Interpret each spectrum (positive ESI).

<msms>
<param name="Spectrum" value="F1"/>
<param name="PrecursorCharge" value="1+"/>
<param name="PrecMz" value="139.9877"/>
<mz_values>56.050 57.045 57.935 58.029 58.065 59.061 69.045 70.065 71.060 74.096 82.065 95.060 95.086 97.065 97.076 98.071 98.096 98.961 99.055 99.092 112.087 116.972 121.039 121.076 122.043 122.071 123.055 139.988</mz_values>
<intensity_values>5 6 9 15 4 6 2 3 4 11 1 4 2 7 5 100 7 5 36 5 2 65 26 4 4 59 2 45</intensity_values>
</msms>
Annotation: No annotation. It comes off at 564 s.

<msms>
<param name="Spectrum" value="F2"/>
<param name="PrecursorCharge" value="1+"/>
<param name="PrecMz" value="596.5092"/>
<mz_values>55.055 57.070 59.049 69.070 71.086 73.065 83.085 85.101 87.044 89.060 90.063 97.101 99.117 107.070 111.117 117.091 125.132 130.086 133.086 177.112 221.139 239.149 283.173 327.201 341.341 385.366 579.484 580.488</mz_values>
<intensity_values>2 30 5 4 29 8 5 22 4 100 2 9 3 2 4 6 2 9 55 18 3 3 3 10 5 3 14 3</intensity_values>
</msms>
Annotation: Tentatively CCCCCCCCCCCCCCCCCCOCCOCCOCCOCCOCCOCCOCCO or a related isomer (C32H66O8, [M+NH4]+). Likely class: Organooxygen compounds. Estimated probability 0.51. It comes off at 563 s.
Chance of each structure for C32H66O8 [M+NH4]+: CCCCCCCCCCCCCCCCCCOCCOCCOCCOCCOCCOCCOCCO, p=0.51; not listed, p=0.49
Peaks: 57.070 = C4H9+; 59.049 = C3H7O+; 69.070 = C5H9+; 71.086 = C5H11+; 73.065 = C4H9O+; 83.085 = C6H11+; 85.101 = C6H13+; 87.044 = C4H7O2+; 97.101 = C7H13+; 117.091 = C6H13O2+; 327.201 = C14H31O8+; 579.484 = C32H67O8+ (NH3 lost)

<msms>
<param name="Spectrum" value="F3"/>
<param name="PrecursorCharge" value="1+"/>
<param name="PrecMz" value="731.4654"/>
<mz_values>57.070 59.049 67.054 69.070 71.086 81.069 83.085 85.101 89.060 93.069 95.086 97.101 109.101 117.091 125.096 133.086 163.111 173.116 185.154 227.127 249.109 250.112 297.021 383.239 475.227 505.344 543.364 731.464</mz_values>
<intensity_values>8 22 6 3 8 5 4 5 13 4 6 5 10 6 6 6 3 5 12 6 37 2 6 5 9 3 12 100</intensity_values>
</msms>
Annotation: Low-mass fragments fit 133.086 C6H13O3+, 125.096 C8H13O+, 117.091 C6H13O2+, 109.101 C8H13+, 97.101 C7H13+, 95.086 C7H11+, 93.069 C7H9+, 89.060 C4H9O2+, 85.101 C6H13+, 83.085 C6H11+, 81.069 C6H9+, 71.086 C5H11+, 69.070 C5H9+, 67.054 C5H7+, 59.049 C3H7O+, 57.070 C4H9+. Commonly read as 133.086 (polyethylene glycol unit), 89.060 (polyethylene glycol unit), though other structures fit. It comes off at 560 s.

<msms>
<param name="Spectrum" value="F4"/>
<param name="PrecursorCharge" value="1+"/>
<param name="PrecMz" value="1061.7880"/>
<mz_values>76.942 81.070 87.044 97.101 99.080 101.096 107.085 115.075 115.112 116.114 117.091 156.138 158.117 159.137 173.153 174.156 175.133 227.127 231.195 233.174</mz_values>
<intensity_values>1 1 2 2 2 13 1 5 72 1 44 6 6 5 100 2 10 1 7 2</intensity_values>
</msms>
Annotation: Low-mass fragments fit 173.153 C10H21O2+, 158.117 C8H16NO2+, 156.138 C9H18NO+, 117.091 C6H13O2+, 115.112 C7H15O+, 101.096 C6H13O+. It comes off at 558 s.

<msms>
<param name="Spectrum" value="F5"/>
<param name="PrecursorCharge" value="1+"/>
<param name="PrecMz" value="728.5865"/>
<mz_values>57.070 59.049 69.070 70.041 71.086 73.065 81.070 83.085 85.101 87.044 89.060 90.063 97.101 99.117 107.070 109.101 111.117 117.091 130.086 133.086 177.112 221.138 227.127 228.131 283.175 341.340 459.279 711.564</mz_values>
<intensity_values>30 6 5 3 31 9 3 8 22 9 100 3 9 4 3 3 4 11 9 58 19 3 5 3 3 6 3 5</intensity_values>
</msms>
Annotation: Tentatively CCCCCCCCCCCCCCCCCCOCCOCCOCCOCCOCCOCCOCCOCCOCCOCCO or a related isomer (C38H78O11, [M+NH4]+). Likely class: Organooxygen compounds. Estimated probability 0.68. It comes off at 559 s.
Chance of each structure for C38H78O11 [M+NH4]+: CCCCCCCCCCCCCCCCCCOCCOCCOCCOCCOCCOCCOCCOCCOCCOCCO, p=0.68; not listed, p=0.32
Peaks: 57.070 = C4H9+; 59.049 = C3H7O+; 69.070 = C5H9+; 71.086 = C5H11+; 73.065 = C4H9O+; 83.085 = C6H11+; 85.101 = C6H13+; 87.044 = C4H7O2+; 97.101 = C7H13+; 117.091 = C6H13O2+; 227.127 = C12H19O4+; 341.340 = C22H45O2+; 711.564 = C38H79O11+ (NH3 lost)

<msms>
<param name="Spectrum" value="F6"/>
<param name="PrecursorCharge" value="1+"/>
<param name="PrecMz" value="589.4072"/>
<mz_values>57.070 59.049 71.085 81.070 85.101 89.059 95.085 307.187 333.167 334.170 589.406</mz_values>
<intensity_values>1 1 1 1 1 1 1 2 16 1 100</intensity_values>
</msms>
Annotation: Ion C33H58NaO7+, likely [M+Na]+ of C33H58O7; structure open. Another ion of the same compound would help confirm this. Estimated probability 0.77. It comes off at 560 s.
Peaks: 57.070 = C4H9+; 59.049 = C3H7O+; 71.085 = C5H11+; 81.070 = C6H9+; 95.085 = C7H11+; 307.187 = C16H28NaO4+; 333.167 = C17H26NaO5+; 589.406 = C33H58NaO7+ (precursor)

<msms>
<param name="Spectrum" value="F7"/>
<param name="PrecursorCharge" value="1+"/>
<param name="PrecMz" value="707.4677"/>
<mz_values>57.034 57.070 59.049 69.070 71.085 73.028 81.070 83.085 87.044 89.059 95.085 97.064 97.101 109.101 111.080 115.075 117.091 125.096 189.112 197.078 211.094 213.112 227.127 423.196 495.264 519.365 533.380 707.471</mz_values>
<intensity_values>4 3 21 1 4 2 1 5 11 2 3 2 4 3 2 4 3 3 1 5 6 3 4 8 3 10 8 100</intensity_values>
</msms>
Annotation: Best ion formula, uncertain: C38H68NaO10+. Another ion of the same compound would help confirm this. Estimated probability 0.52. It comes off at 562 s.
Peaks: 57.034 = C3H5O+; 57.070 = C4H9+; 59.049 = C3H7O+; 69.070 = C5H9+; 71.085 = C5H11+; 73.028 = C3H5O2+; 81.070 = C6H9+; 83.085 = C6H11+; 87.044 = C4H7O2+; 95.085 = C7H11+; 97.064 = C6H9O+; 97.101 = C7H13+; 109.101 = C8H13+; 111.080 = C7H11O+; 115.075 = C6H11O2+; 117.091 = C6H13O2+; 125.096 = C8H13O+; 189.112 = C9H17O4+; 197.078 = C8H14NaO4+; 211.094 = C9H16NaO4+; 213.112 = C11H17O4+; 227.127 = C12H19O4+; 519.365 = C29H52NaO6+; 533.380 = C30H54NaO6+; 707.471 = C38H68NaO10+ (precursor)

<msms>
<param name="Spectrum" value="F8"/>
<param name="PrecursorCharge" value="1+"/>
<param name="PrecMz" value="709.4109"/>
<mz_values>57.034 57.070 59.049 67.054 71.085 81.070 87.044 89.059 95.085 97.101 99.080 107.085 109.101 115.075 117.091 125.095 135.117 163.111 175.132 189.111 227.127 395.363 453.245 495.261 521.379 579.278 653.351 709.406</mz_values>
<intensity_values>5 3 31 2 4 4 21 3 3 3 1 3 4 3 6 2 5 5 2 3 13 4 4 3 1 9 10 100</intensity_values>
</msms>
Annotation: Low-mass fragments fit 135.117 C10H15+, 117.091 C6H13O2+, 115.075 C6H11O2+, 109.101 C8H13+, 107.085 C8H11+, 97.101 C7H13+, 95.085 C7H11+, 89.059 C4H9O2+, 87.044 C4H7O2+, 81.070 C6H9+, 71.085 C5H11+, 67.054 C5H7+, 59.049 C3H7O+, 57.070 C4H9+, 57.034 C3H5O+. It comes off at 559 s.

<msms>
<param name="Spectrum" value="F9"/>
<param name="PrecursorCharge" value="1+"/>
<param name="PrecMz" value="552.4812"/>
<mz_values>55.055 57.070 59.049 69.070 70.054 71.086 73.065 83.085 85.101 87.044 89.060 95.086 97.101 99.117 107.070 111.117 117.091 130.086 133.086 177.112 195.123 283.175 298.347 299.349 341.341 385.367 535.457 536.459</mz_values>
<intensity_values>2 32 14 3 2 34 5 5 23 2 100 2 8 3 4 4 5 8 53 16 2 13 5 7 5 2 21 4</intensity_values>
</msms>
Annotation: Tentatively CCCCCCCCCCCCCCCCCCOCCOCCOCCOCCOCCOCCO or a related isomer (C30H62O7, [M+NH4]+). Likely class: Organooxygen compounds. Estimated probability 0.66. It comes off at 565 s.
Chance of each structure for C30H62O7 [M+NH4]+: CCCCCCCCCCCCCCCCCCOCCOCCOCCOCCOCCOCCO, p=0.66; not listed, p=0.34
Peaks: 57.070 = C4H9+; 59.049 = C3H7O+; 71.086 = C5H11+; 73.065 = C4H9O+; 83.085 = C6H11+; 85.101 = C6H13+; 97.101 = C7H13+; 107.070 = C4H11O3+; 111.117 = C8H15+; 117.091 = C6H13O2+; 283.175 = C12H27O7+; 298.347 = C20H44N+; 535.457 = C30H63O7+ (NH3 lost)

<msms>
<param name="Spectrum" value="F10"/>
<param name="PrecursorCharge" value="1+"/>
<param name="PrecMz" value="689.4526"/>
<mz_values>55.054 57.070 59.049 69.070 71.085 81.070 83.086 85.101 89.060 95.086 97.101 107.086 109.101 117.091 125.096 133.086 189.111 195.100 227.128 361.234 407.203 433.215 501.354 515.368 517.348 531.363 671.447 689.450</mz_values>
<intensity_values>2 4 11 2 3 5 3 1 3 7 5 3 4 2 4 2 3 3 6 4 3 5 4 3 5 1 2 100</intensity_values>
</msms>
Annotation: Low-mass fragments fit 133.086 C6H13O3+, 125.096 C8H13O+, 117.091 C6H13O2+, 109.101 C8H13+, 107.086 C8H11+, 97.101 C7H13+, 95.086 C7H11+, 89.060 C4H9O2+, 85.101 C6H13+, 83.086 C6H11+, 81.070 C6H9+, 71.085 C5H11+, 69.070 C5H9+, 59.049 C3H7O+, 57.070 C4H9+, 55.054 C4H7+. Commonly read as 89.060 (polyethylene glycol unit), though other structures fit. It comes off at 563 s.

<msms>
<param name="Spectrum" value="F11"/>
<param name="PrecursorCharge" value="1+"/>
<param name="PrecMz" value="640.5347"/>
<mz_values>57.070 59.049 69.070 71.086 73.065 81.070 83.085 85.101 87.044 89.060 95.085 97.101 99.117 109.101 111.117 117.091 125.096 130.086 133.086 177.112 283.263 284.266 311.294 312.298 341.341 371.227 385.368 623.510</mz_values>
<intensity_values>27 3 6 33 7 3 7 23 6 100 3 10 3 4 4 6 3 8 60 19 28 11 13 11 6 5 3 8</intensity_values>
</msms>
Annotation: Tentatively CCCCCCCCCCCCCCCCCCOCCOCCOCCOCCOCCOCCOCCOCCO or a related isomer (C34H70O9, [M+NH4]+). Likely class: Organooxygen compounds. Estimated probability 0.59. It comes off at 563 s.
Chance of each structure for C34H70O9 [M+NH4]+: CCCCCCCCCCCCCCCCCCOCCOCCOCCOCCOCCOCCOCCOCCO, p=0.59; not listed, p=0.41
Peaks: 57.070 = C4H9+; 69.070 = C5H9+; 71.086 = C5H11+; 73.065 = C4H9O+; 83.085 = C6H11+; 85.101 = C6H13+; 87.044 = C4H7O2+; 97.101 = C7H13+; 117.091 = C6H13O2+; 283.263 = C18H35O2+; 311.294 = C20H39O2+; 341.341 = C22H45O2+; 371.227 = C16H35O9+; 623.510 = C34H71O9+ (NH3 lost)

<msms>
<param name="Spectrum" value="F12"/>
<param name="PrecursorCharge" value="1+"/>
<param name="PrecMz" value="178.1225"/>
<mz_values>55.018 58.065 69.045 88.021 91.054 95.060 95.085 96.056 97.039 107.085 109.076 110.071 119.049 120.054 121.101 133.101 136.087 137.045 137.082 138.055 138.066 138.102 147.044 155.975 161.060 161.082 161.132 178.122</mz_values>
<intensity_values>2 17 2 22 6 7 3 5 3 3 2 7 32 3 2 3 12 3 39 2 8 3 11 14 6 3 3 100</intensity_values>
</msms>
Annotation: Ion C11H16NO+, likely [M]+ of C11H16NO; structure open. It comes off at 564 s.

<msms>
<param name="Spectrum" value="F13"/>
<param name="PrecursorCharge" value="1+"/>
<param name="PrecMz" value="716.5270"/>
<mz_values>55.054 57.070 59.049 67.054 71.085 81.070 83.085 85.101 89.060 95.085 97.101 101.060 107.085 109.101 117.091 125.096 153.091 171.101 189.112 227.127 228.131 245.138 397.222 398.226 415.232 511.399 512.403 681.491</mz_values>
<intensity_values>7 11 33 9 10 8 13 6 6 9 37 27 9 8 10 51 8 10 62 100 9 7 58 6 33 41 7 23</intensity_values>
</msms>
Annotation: Best ion formula, uncertain: C39H74NO10+. It comes off at 567 s.
Peaks: 55.054 = C4H7+; 57.070 = C4H9+; 59.049 = C3H7O+; 67.054 = C5H7+; 71.085 = C5H11+; 81.070 = C6H9+; 83.085 = C6H11+; 85.101 = C6H13+; 95.085 = C7H11+; 97.101 = C7H13+; 101.060 = C5H9O2+; 107.085 = C8H11+; 109.101 = C8H13+; 117.091 = C6H13O2+; 125.096 = C8H13O+; 153.091 = C9H13O2+; 171.101 = C9H15O3+; 189.112 = C9H17O4+; 227.127 = C12H19O4+; 245.138 = C12H21O5+; 415.232 = C21H35O8+; 511.399 = C30H55O6+; 681.491 = C39H69O9+ (H2O + NH3 lost)

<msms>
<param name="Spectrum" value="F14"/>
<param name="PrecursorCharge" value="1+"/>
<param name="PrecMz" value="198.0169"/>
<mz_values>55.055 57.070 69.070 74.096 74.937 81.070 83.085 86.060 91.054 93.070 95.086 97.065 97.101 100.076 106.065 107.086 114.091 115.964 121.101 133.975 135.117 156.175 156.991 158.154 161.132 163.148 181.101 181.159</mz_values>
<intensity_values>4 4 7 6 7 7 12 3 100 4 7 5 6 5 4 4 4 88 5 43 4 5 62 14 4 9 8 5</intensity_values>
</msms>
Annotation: Unassigned. It comes off at 561 s.

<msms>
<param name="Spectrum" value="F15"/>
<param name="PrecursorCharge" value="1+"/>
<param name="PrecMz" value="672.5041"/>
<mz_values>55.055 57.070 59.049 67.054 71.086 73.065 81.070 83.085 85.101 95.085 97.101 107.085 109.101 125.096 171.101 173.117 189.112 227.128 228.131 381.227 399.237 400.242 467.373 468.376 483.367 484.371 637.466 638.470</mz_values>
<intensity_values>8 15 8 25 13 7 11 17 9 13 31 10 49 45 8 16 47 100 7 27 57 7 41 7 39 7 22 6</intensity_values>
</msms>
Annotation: Best ion formula, uncertain: C37H70NO9+. It comes off at 566 s.
Peaks: 55.055 = C4H7+; 57.070 = C4H9+; 59.049 = C3H7O+; 67.054 = C5H7+; 71.086 = C5H11+; 73.065 = C4H9O+; 81.070 = C6H9+; 83.085 = C6H11+; 85.101 = C6H13+; 95.085 = C7H11+; 97.101 = C7H13+; 107.085 = C8H11+; 109.101 = C8H13+; 125.096 = C8H13O+; 171.101 = C9H15O3+; 173.117 = C9H17O3+; 189.112 = C9H17O4+; 227.128 = C12H19O4+; 399.237 = C21H35O7+; 467.373 = C28H51O5+; 483.367 = C28H51O6+; 637.466 = C37H65O8+ (H2O + NH3 lost)

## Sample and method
Source given for the study: built environment
Acquired on: Q Exactive
Material: cloth surface swab
Method: C18 positive ESI Q Exactive Plus
Extract: 50% ethanol
Surface location: floor_addIfOfficeOrLab
Setting: office building
Title: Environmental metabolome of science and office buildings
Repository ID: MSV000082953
